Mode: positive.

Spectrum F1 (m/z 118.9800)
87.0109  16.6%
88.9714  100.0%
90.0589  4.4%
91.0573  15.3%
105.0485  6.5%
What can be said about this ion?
Likely inorganic or metal-containing ion. A better scan would help confirm this. Estimated probability 0.78. Retention 778 s.

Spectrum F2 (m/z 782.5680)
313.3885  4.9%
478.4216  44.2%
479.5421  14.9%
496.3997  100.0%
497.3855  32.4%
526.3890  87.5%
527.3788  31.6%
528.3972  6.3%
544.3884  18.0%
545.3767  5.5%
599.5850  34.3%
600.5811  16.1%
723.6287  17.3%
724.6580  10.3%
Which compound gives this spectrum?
A weak lead: PC 36:4, C44H80NO8P, [M+H]+. A better scan would help confirm this. Estimated probability 0.67. Retention 778 s.
Assigned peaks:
- 496.3997 C29H54NO5+
- 526.3890 C26H57NO7P+
- 528.3972 C26H59NO7P+

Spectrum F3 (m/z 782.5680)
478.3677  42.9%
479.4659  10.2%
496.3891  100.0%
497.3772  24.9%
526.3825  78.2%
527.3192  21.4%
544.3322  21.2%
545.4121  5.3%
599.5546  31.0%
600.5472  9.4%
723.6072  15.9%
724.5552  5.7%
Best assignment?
A weak lead: PC 36:4, C44H80NO8P, [M+H]+. A better scan would help confirm this. Estimated probability 0.67. Retention 779 s.
Assigned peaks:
- 478.3677 C25H53NO5P+
- 479.4659 C35H59+
- 497.3772 C29H54O4P+
- 526.3825 C26H57NO7P+
- 545.4121 C34H58O3P+
- 599.5546 C37H76O3P+ (C7H5NO5 lost)

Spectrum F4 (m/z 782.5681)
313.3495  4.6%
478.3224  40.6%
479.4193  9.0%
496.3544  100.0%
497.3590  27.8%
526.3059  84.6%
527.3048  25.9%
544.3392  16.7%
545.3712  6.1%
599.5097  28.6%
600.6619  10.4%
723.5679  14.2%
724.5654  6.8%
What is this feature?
A weak lead: PC 36:4, C44H80NO8P, [M+H]+. A better scan would help confirm this. Estimated probability 0.68. Retention 780 s.
Assigned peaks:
- 313.3495 C21H45O+
- 479.4193 C27H60O4P+
- 496.3544 C28H51NO4P+
- 544.3392 C28H51NO7P+
- 723.5679 C43H80O6P+ (CHNO2 lost)

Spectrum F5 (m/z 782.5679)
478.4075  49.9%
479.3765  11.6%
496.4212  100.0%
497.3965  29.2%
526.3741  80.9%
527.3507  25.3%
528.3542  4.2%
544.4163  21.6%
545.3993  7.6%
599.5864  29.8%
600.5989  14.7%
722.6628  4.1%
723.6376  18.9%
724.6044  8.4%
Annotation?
Best ion formula, uncertain: C44H81NO8P+. A better scan would help confirm this. Retention 782 s.

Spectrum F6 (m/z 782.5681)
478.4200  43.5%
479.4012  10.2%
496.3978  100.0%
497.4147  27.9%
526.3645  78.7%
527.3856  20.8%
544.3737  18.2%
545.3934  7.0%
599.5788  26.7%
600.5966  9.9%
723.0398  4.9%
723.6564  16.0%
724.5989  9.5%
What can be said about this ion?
A weak lead: PC 36:4, C44H80NO8P, [M+H]+. Estimated probability 0.52. Retention 783 s.
Assigned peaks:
- 496.3978 C29H54NO5+
- 526.3645 C29H53NO5P+
- 527.3856 C30H56O5P+
- 544.3737 C29H55NO6P+
- 545.3934 C30H58O6P+
- 599.5788 C41H75O2+ (C3H6NO6P lost)

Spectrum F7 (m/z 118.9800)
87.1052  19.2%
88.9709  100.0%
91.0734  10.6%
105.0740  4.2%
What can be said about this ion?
Likely inorganic or metal-containing ion. A better scan would help confirm this. Estimated probability 0.78. Retention 786 s.

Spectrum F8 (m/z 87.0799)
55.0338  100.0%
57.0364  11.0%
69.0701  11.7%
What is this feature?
The ion is C5H11O+. A better scan would help confirm this. Some main peaks are unassigned, so the spectrum may be mixed. Retention 789 s.

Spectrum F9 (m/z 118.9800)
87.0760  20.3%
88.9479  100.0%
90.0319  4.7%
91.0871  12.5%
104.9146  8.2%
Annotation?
Likely inorganic or metal-containing ion. A better scan would help confirm this. Estimated probability 0.78. Retention 790 s.

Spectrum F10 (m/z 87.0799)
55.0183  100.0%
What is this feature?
Best ion formula, uncertain: C5H11O+. A better scan would help confirm this. Some main peaks are unassigned, so the spectrum may be mixed. Retention 792 s.

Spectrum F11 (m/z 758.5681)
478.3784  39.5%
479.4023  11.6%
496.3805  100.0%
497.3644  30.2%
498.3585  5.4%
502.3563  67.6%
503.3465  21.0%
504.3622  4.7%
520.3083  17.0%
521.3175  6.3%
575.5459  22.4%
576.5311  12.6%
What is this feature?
Best ion formula, uncertain: C42H81NO8P+. A better scan would help confirm this. Retention 793 s.

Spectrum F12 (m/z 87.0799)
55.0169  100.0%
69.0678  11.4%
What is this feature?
Best ion formula, uncertain: C5H11O+. A better scan would help confirm this. Some main peaks are unassigned, so the spectrum may be mixed. Retention 794 s.

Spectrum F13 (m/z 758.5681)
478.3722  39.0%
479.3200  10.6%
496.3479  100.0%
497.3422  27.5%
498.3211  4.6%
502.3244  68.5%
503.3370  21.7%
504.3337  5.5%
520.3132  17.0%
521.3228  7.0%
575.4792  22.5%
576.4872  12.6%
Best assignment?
Best ion formula, uncertain: C42H81NO8P+. A better scan would help confirm this. Estimated probability 0.69. Retention 794 s.
Assigned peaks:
- 497.3422 C28H50O5P+
- 498.3211 C23H49NO8P+
- 502.3244 C26H49NO6P+
- 521.3228 C26H50O8P+

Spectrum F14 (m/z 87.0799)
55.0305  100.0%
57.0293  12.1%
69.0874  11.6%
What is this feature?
The ion is C5H11O+. A better scan would help confirm this. Some main peaks are unassigned, so the spectrum may be mixed. Retention 795 s.

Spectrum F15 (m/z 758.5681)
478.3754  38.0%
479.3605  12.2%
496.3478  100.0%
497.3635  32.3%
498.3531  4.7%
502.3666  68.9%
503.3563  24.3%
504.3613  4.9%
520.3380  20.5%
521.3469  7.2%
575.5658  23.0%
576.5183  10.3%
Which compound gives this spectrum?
A weak lead: PC 34:2, C42H80NO8P, [M+H]+. A better scan would help confirm this. Estimated probability 0.58. Retention 795 s.
Assigned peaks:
- 502.3666 C27H53NO5P+
- 520.3380 C26H51NO7P+

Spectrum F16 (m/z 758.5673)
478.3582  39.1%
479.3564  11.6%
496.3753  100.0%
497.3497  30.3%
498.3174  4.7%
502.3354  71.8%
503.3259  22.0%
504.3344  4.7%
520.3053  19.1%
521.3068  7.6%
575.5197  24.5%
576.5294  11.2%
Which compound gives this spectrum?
Best ion formula, uncertain: C42H81NO8P+. Estimated probability 0.71. Retention 796 s.
Assigned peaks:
- 496.3753 C25H55NO6P+
- 498.3174 C23H49NO8P+
- 520.3053 C25H47NO8P+

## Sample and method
Organism or sample type: Homo sapiens
MS platform: LTQ Orbitrap Velos (Thermo Scientific)
Study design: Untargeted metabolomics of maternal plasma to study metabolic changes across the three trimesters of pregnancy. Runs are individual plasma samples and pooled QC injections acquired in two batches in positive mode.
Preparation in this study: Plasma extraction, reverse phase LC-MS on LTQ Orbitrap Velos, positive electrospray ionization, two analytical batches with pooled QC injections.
Material: maternal plasma
Dataset: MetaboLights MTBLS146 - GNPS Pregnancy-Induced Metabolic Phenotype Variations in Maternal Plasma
